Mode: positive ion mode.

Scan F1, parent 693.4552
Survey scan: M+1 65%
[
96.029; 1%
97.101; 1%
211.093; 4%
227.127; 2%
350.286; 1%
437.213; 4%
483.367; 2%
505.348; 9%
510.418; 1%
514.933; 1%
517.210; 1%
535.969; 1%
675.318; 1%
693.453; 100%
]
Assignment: Best ion formula, uncertain: C37H66NaO10+. Retention time: 1.7 min. Collision energy 35.
Fragment ions: m/z 97.101 C7H13+ | m/z 211.093 C9H16NaO4+ | m/z 227.127 C12H19O4+ | m/z 437.213 C21H34NaO8+ | m/z 483.367 C28H51O6+ | m/z 505.348 C28H50NaO6+ | m/z 693.453 C37H66NaO10+ (precursor)

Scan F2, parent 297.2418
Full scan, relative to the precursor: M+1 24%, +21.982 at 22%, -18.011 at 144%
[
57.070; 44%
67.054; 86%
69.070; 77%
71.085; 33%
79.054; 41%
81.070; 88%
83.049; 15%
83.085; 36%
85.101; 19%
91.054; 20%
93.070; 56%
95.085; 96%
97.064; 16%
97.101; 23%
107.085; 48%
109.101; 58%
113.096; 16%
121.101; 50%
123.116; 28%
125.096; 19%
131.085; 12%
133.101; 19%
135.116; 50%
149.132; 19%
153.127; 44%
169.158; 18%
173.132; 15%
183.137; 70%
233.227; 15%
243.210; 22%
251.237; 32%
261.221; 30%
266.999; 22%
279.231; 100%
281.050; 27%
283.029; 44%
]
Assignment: The ion is C18H33O3+. A better scan would help confirm this. Retention time: 1.7 min. Collision energy 35.
Fragment ions: m/z 57.070 C4H9+ | m/z 67.054 C5H7+ | m/z 69.070 C5H9+ | m/z 71.085 C5H11+ | m/z 79.054 C6H7+ | m/z 81.070 C6H9+ | m/z 83.049 C5H7O+ | m/z 83.085 C6H11+ | m/z 85.101 C6H13+ | m/z 91.054 C7H7+ | m/z 93.070 C7H9+ | m/z 95.085 C7H11+ | m/z 97.064 C6H9O+ | m/z 97.101 C7H13+ | m/z 107.085 C8H11+ | m/z 109.101 C8H13+ | m/z 113.096 C7H13O+ | m/z 121.101 C9H13+ | m/z 123.116 C9H15+ | m/z 125.096 C8H13O+ | m/z 131.085 C10H11+ | m/z 133.101 C10H13+ | m/z 135.116 C10H15+ | m/z 149.132 C11H17+ | m/z 153.127 C10H17O+ | m/z 169.158 C11H21O+ | m/z 183.137 C11H19O2+ | m/z 243.210 C18H27+ (3 H2O lost) | m/z 251.237 C17H31O+ (CH2O2 lost) | m/z 261.221 C18H29O+ (2 H2O lost) | m/z 279.231 C18H31O2+ (H2O lost)

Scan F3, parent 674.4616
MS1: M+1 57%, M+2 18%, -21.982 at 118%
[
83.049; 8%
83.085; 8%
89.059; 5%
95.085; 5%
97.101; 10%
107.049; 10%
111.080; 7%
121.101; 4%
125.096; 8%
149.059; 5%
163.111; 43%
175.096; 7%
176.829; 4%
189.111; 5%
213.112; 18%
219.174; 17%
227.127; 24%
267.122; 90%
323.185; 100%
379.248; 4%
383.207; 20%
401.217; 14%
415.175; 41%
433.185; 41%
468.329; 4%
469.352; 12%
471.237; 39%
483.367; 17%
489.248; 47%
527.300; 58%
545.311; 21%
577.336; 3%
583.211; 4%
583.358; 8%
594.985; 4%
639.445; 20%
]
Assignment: Tentatively CC(C)(C)c1cc(CCC(=O)OCC(CO)(CO)COC(=O)CCc2cc(C(C)(C)C)c(O)c(C(C)(C)C)c2)cc(C(C)(C)C)c1O (C39H60O8, [M+NH4]+). Class: Benzene and substituted derivatives. Retention time: 1.7 min. Collision energy 35.
Fragment ions: m/z 83.049 C5H7O+ | m/z 83.085 C6H11+ | m/z 95.085 C7H11+ | m/z 97.101 C7H13+ | m/z 107.049 C7H7O+ | m/z 111.080 C7H11O+ | m/z 121.101 C9H13+ | m/z 125.096 C8H13O+ | m/z 149.059 C9H9O2+ | m/z 163.111 C11H15O+ | m/z 175.096 C8H15O4+ | m/z 189.111 C9H17O4+ | m/z 213.112 C11H17O4+ | m/z 219.174 C15H23O+ | m/z 227.127 C12H19O4+ | m/z 267.122 C14H19O5+ | m/z 323.185 C18H27O5+ | m/z 383.207 C23H29NO4+• | m/z 401.217 C20H33O8+ | m/z 433.185 C23H29O8+ | m/z 469.352 C27H49O6+ | m/z 483.367 C28H51O6+ | m/z 489.248 C27H37O8+ | m/z 639.445 C39H61NO6+•
Possible structures for C39H60O8 [M+NH4]+ (probability): CC(C)(C)c1cc(CCC(=O)OCC(CO)(CO)COC(=O)CCc2cc(C(C)(C)C)c(O)c(C(C)(C)C)c2)cc(C(C)(C)C)c1O (0.55) | something else (0.45)

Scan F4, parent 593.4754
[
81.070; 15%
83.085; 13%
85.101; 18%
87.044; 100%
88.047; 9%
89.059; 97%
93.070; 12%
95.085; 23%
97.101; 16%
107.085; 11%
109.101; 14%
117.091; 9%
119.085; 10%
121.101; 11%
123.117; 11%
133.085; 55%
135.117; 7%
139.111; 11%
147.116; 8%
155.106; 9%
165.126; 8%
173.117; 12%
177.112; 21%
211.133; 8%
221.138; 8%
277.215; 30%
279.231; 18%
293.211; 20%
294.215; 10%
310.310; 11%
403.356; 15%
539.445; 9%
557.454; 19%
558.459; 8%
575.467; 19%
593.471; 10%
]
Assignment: Best ion formula, uncertain: C36H65O6+. The spectrum may be mixed. Retention time: 1.7 min. Collision energy 35.
Fragment ions: m/z 81.070 C6H9+ | m/z 83.085 C6H11+ | m/z 85.101 C6H13+ | m/z 87.044 C4H7O2+ | m/z 93.070 C7H9+ | m/z 95.085 C7H11+ | m/z 97.101 C7H13+ | m/z 107.085 C8H11+ | m/z 109.101 C8H13+ | m/z 117.091 C6H13O2+ | m/z 119.085 C9H11+ | m/z 121.101 C9H13+ | m/z 123.117 C9H15+ | m/z 135.117 C10H15+ | m/z 139.111 C9H15O+ | m/z 147.116 C11H15+ | m/z 155.106 C9H15O2+ | m/z 165.126 C11H17O+ | m/z 173.117 C9H17O3+ | m/z 211.133 C12H19O3+ | m/z 277.215 C18H29O2+ | m/z 279.231 C18H31O2+ | m/z 293.211 C18H29O3+ | m/z 403.356 C27H47O2+ | m/z 539.445 C36H59O3+ (3 H2O lost) | m/z 557.454 C36H61O4+ (2 H2O lost) | m/z 575.467 C36H63O5+ (H2O lost) | m/z 593.471 C36H65O6+ (precursor)

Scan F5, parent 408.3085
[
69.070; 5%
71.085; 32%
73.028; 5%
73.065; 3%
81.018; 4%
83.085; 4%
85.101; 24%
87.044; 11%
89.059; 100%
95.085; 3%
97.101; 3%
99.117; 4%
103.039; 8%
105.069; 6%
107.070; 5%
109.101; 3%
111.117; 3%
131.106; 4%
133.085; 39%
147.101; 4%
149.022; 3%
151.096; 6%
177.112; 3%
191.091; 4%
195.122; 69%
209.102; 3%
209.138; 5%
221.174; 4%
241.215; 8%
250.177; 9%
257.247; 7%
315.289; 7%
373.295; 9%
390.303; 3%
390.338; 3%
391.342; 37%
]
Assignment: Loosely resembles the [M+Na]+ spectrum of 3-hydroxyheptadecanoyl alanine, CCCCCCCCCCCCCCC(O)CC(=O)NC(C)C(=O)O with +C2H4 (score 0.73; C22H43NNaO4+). The spectrum may be mixed. Retention time: 1.7 min. Collision energy 35.

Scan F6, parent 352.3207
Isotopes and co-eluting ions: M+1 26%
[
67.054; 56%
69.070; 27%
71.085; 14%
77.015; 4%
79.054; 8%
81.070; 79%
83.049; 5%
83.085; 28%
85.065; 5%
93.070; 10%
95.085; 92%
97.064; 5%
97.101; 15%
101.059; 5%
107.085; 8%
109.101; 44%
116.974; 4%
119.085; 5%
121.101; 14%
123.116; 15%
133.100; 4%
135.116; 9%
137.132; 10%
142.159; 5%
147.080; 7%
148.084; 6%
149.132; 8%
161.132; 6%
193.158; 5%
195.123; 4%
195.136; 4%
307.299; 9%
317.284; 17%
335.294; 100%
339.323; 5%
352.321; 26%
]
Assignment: Likely formula C22H38O2 ([M+NH4]+, ion C22H42NO2+). Class: Fatty Acyls. Retention time: 1.7 min. Collision energy 35.
Fragment ions: m/z 67.054 C5H7+ | m/z 69.070 C5H9+ | m/z 71.085 C5H11+ | m/z 79.054 C6H7+ | m/z 81.070 C6H9+ | m/z 83.049 C5H7O+ | m/z 83.085 C6H11+ | m/z 85.065 C5H9O+ | m/z 93.070 C7H9+ | m/z 95.085 C7H11+ | m/z 97.064 C6H9O+ | m/z 97.101 C7H13+ | m/z 101.059 C5H9O2+ | m/z 107.085 C8H11+ | m/z 109.101 C8H13+ | m/z 119.085 C9H11+ | m/z 121.101 C9H13+ | m/z 123.116 C9H15+ | m/z 133.100 C10H13+ | m/z 135.116 C10H15+ | m/z 137.132 C10H17+ | m/z 147.080 C10H11O+ | m/z 149.132 C11H17+ | m/z 161.132 C12H17+ | m/z 193.158 C13H21O+ | m/z 307.299 C21H39O+ (CH3NO lost) | m/z 335.294 C22H39O2+ (NH3 lost) | m/z 352.321 C22H42NO2+ (precursor)

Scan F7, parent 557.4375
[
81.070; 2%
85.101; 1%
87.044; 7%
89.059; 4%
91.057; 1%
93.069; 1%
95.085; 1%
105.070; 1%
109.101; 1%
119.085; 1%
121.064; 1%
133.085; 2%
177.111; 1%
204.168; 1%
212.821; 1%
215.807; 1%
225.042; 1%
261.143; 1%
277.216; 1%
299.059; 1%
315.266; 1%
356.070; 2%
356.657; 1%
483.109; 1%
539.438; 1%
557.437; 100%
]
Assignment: Not annotated. Retention time: 1.7 min. Collision energy 35.

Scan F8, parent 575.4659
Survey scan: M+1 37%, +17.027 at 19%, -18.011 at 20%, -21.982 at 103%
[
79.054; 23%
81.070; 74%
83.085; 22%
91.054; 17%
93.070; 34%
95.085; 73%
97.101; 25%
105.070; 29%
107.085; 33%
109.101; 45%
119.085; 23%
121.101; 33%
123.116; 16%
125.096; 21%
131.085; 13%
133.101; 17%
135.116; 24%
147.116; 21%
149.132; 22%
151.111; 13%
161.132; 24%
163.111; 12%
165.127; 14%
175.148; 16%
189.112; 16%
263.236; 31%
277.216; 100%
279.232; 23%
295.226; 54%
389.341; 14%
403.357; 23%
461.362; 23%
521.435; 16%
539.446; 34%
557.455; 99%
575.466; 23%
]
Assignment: Best ion formula, uncertain: C36H63O5+. Retention time: 1.7 min. Collision energy 35.
Fragment ions: m/z 79.054 C6H7+ | m/z 81.070 C6H9+ | m/z 83.085 C6H11+ | m/z 91.054 C7H7+ | m/z 93.070 C7H9+ | m/z 95.085 C7H11+ | m/z 97.101 C7H13+ | m/z 105.070 C8H9+ | m/z 107.085 C8H11+ | m/z 109.101 C8H13+ | m/z 119.085 C9H11+ | m/z 121.101 C9H13+ | m/z 123.116 C9H15+ | m/z 125.096 C8H13O+ | m/z 131.085 C10H11+ | m/z 133.101 C10H13+ | m/z 135.116 C10H15+ | m/z 147.116 C11H15+ | m/z 149.132 C11H17+ | m/z 151.111 C10H15O+ | m/z 161.132 C12H17+ | m/z 163.111 C11H15O+ | m/z 165.127 C11H17O+ | m/z 175.148 C13H19+ | m/z 189.112 C9H17O4+ | m/z 263.236 C18H31O+ | m/z 277.216 C18H29O2+ | m/z 279.232 C18H31O2+ | m/z 295.226 C18H31O3+ | m/z 389.341 C26H45O2+ | m/z 403.357 C27H47O2+ | m/z 461.362 C29H49O4+ | m/z 521.435 C36H57O2+ (3 H2O lost) | m/z 539.446 C36H59O3+ (2 H2O lost) | m/z 557.455 C36H61O4+ (H2O lost) | m/z 575.466 C36H63O5+ (precursor)

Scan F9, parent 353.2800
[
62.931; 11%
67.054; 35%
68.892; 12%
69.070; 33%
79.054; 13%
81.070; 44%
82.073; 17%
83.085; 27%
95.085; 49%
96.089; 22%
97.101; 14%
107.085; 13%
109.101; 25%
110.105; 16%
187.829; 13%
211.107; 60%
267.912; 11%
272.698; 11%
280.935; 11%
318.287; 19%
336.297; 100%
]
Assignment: No annotation. Retention time: 1.7 min. Collision energy 35.

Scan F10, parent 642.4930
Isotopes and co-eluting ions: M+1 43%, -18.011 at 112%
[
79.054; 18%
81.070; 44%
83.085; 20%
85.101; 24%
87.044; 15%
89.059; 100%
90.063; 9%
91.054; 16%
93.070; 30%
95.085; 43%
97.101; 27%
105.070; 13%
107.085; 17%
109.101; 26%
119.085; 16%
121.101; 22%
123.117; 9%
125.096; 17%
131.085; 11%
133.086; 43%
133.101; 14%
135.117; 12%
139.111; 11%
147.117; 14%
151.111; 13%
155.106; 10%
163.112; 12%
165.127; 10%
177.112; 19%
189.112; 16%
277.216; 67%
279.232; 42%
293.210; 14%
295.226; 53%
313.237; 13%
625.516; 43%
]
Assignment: Best ion formula, uncertain: C36H68NO8+. A better scan would help confirm this. Retention time: 1.8 min. Collision energy 35.
Fragment ions: m/z 79.054 C6H7+ | m/z 81.070 C6H9+ | m/z 83.085 C6H11+ | m/z 85.101 C6H13+ | m/z 87.044 C4H7O2+ | m/z 91.054 C7H7+ | m/z 93.070 C7H9+ | m/z 95.085 C7H11+ | m/z 97.101 C7H13+ | m/z 105.070 C8H9+ | m/z 107.085 C8H11+ | m/z 109.101 C8H13+ | m/z 119.085 C9H11+ | m/z 121.101 C9H13+ | m/z 123.117 C9H15+ | m/z 125.096 C8H13O+ | m/z 131.085 C10H11+ | m/z 133.101 C10H13+ | m/z 135.117 C10H15+ | m/z 139.111 C9H15O+ | m/z 147.117 C11H15+ | m/z 151.111 C10H15O+ | m/z 155.106 C9H15O2+ | m/z 163.112 C11H15O+ | m/z 165.127 C11H17O+ | m/z 189.112 C9H17O4+ | m/z 277.216 C18H29O2+ | m/z 279.232 C18H31O2+ | m/z 293.210 C18H29O3+ | m/z 295.226 C18H31O3+ | m/z 313.237 C18H33O4+

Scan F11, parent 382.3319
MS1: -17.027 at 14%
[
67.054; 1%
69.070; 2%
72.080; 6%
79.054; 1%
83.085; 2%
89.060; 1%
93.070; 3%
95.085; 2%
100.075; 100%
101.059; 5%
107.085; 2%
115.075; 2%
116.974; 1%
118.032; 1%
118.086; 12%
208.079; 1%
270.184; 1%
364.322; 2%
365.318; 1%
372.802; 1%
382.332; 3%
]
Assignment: Tentatively the lipid FA 18:1 amide of valine (C23H43NO3, [M+H]+). Retention time: 1.8 min. Collision energy 35.
Fragment ions: m/z 72.080 C4H10N+ | m/z 100.075 C5H10NO+ | m/z 101.059 C5H9O2+ | m/z 118.086 C5H12NO2+ | m/z 382.332 C23H44NO3+ (precursor)

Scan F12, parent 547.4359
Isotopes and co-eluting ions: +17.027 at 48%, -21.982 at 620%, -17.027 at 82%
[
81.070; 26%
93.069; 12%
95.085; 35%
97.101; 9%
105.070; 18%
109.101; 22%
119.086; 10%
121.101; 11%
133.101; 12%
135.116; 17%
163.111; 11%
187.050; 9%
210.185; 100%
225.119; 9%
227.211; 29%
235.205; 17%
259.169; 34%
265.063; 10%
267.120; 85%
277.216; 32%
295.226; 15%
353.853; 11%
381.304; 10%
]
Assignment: Unassigned. Retention time: 1.8 min. Collision energy 35.

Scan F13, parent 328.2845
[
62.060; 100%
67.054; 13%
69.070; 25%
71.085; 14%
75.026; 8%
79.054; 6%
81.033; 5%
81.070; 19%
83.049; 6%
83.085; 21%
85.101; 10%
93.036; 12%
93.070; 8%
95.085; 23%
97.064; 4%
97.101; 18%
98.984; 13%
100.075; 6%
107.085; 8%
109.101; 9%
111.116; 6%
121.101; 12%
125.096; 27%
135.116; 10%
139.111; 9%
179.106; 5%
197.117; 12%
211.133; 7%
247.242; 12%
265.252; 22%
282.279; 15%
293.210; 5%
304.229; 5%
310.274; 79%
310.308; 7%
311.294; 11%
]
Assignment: Likely formula C19H37NO3 ([M+H]+, ion C19H38NO3+). The spectrum may be mixed. Retention time: 1.8 min. Collision energy 35.
Fragment ions: m/z 62.060 C2H8NO+ | m/z 67.054 C5H7+ | m/z 69.070 C5H9+ | m/z 71.085 C5H11+ | m/z 79.054 C6H7+ | m/z 81.033 C5H5O+ | m/z 81.070 C6H9+ | m/z 83.049 C5H7O+ | m/z 83.085 C6H11+ | m/z 85.101 C6H13+ | m/z 93.070 C7H9+ | m/z 95.085 C7H11+ | m/z 97.101 C7H13+ | m/z 100.075 C5H10NO+ | m/z 107.085 C8H11+ | m/z 109.101 C8H13+ | m/z 111.116 C8H15+ | m/z 121.101 C9H13+ | m/z 125.096 C8H13O+ | m/z 135.116 C10H15+ | m/z 139.111 C9H15O+ | m/z 179.106 C11H15O2+ | m/z 247.242 C18H31+ (CH7NO3 lost) | m/z 265.252 C18H33O+ (CH5NO2 lost) | m/z 282.279 C18H36NO+ (CH2O2 lost) | m/z 310.274 C19H36NO2+ (H2O lost)

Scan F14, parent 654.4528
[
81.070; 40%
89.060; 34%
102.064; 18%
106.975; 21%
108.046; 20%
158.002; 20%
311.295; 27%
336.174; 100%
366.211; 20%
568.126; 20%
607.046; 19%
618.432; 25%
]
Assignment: Unknown. Retention time: 1.8 min. Collision energy 35.

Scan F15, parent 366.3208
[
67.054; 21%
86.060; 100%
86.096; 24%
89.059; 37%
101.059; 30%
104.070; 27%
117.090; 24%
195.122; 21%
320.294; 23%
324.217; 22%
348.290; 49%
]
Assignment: Best ion formula, uncertain: C19H44NO5+. A better scan would help confirm this. Retention time: 1.8 min. Collision energy 35.
Fragment ions: m/z 67.054 C5H7+ | m/z 101.059 C5H9O2+ | m/z 117.090 C6H13O2+ | m/z 195.122 C8H19O5+

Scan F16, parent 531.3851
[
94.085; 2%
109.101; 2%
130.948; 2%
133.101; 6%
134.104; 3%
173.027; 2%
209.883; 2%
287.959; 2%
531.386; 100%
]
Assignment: Unassigned. Retention time: 1.8 min. Collision energy 35.

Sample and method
Instrument: Obitrap ID-X Tribrid
Method: HILIC, positive ESI, metabolomics
Run type: pooled QC
This injection: material: Bone
Data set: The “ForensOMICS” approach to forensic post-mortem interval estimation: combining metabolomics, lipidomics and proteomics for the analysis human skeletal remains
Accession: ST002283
